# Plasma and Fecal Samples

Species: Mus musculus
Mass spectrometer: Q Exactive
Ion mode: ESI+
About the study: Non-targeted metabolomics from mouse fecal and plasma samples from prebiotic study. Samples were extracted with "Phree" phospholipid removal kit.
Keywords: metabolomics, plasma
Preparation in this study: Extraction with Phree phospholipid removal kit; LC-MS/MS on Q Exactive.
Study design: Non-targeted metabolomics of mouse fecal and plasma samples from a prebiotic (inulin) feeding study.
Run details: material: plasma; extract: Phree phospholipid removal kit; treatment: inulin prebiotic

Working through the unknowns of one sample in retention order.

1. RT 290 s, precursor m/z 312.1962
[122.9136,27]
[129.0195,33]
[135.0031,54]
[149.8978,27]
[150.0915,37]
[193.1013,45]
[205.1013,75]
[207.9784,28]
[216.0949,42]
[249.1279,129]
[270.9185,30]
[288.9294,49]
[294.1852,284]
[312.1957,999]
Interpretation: Ion C20H26NO2+, likely [M+H]+ of C20H25NO2; structure open. Confidence 0.90.
Peak assignments: 150.0915: C9H12NO+; 193.1013: C15H13+; 216.0949: C17H12+•; 249.1279: C18H17O+ (loss of C2H9NO); 294.1852: C20H24NO+ (loss of H2O); 312.1957: precursor

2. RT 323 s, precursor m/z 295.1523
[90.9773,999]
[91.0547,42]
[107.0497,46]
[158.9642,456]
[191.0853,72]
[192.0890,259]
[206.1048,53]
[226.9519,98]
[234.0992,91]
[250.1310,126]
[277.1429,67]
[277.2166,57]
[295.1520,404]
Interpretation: The ion is C14H24NaO5+. This ion alone may not settle the call. Some main peaks are unassigned, so the spectrum may be mixed.

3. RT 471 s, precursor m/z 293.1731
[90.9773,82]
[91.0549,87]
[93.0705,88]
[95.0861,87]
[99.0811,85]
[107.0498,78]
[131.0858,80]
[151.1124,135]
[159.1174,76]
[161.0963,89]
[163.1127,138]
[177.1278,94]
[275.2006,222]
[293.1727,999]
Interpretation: Ion formula probably C15H26NaO4+. This spectrum alone may not be enough to confirm it. Confidence 0.76.
Peak assignments: 91.0549: C7H7+; 93.0705: C7H9+; 95.0861: C7H11+; 99.0811: C6H11O+; 107.0498: C7H7O+; 131.0858: C10H11+; 151.1124: C10H15O+; 159.1174: C12H15+; 161.0963: C11H13O+; 163.1127: C11H15O+; 177.1278: C12H17O+; 293.1727: precursor

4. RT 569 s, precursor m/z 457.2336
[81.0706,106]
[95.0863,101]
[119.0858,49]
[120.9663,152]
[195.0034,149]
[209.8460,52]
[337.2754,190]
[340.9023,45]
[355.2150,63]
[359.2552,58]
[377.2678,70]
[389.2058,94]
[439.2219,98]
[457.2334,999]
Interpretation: The ion is C21H39NaO7P+.

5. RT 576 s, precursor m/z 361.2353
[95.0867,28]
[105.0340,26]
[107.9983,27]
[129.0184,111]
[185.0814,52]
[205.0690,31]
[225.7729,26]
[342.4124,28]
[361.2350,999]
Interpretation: Ion formula probably C20H34NaO4+. Confidence 0.66.
Peak assignments: 95.0867: C7H11+; 105.0340: C7H5O+; 129.0184: C5H5O4+; 185.0814: C9H13O4+; 361.2350: precursor

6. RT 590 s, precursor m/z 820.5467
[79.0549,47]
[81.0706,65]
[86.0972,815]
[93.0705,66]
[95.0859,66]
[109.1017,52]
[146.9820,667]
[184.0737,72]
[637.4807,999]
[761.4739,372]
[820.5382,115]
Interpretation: Ion C44H80NNaO9P+, likely [M+Na]+ of C44H80NO9P; structure open. Confidence 0.74.
Peak assignments: 79.0549: C6H7+; 81.0706: C6H9+; 86.0972: C5H12N+; 93.0705: C7H9+; 95.0859: C7H11+; 109.1017: C8H13+; 146.9820: C2H5NaO4P+; 761.4739: C41H71NaO9P+ (loss of C3H9N)

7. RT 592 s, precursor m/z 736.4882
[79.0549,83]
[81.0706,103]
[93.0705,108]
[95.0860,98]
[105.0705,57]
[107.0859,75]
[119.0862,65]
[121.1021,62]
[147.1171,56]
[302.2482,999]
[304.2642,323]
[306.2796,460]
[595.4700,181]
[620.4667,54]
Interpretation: Likely the lipid PE 34:3 (C39H72NO8P, [M+Na]+). This ion alone may not settle the call. Confidence 0.80.
Peak assignments: 79.0549: C6H7+; 81.0706: C6H9+; 93.0705: C7H9+; 95.0860: C7H11+; 105.0705: C8H9+; 107.0859: C8H11+; 119.0862: C9H11+; 121.1021: C9H13+; 147.1171: C11H15+; 302.2482: C20H32NO+; 304.2642: C20H34NO+; 306.2796: C20H36NO+; 595.4700: C37H64NaO4+

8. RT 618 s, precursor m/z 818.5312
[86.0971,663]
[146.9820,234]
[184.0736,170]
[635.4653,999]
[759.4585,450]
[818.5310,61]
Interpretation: Likely the lipid PC 36:5;O (C44H78NO9P, [M+Na]+). This ion alone may not settle the call. Confidence 0.79.
Peak assignments: 86.0971: C5H12N+; 146.9820: C2H5NaO4P+; 759.4585: C41H69NaO9P+ (loss of C3H9N); 818.5310: precursor

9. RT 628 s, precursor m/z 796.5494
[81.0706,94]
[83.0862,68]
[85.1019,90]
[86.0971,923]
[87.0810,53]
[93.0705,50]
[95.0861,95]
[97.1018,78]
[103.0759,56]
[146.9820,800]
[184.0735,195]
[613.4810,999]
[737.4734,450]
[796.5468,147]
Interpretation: Likely the lipid PC 34:2;O (C42H80NO9P, [M+Na]+). Confidence 0.80.
Peak assignments: 81.0706: C6H9+; 83.0862: C6H11+; 85.1019: C6H13+; 86.0971: C5H12N+; 87.0810: C5H11O+; 93.0705: C7H9+; 95.0861: C7H11+; 97.1018: C7H13+; 103.0759: C5H11O2+; 146.9820: C2H5NaO4P+; 737.4734: C39H71NaO9P+ (loss of C3H9N); 796.5468: precursor

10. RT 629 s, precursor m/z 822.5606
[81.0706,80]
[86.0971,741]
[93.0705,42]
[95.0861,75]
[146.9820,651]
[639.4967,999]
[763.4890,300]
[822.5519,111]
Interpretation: Likely the lipid PC 36:3;O (C44H82NO9P, [M+Na]+). Confidence 0.77.
Peak assignments: 81.0706: C6H9+; 86.0971: C5H12N+; 93.0705: C7H9+; 95.0861: C7H11+; 146.9820: C2H5NaO4P+; 763.4890: C41H73NaO9P+ (loss of C3H9N)

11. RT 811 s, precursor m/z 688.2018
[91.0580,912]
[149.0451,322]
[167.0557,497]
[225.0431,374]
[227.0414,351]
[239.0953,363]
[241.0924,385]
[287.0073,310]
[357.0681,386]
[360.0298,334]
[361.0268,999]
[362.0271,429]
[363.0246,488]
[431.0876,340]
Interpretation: By mass alone: 149.0451 C5H9O5+.
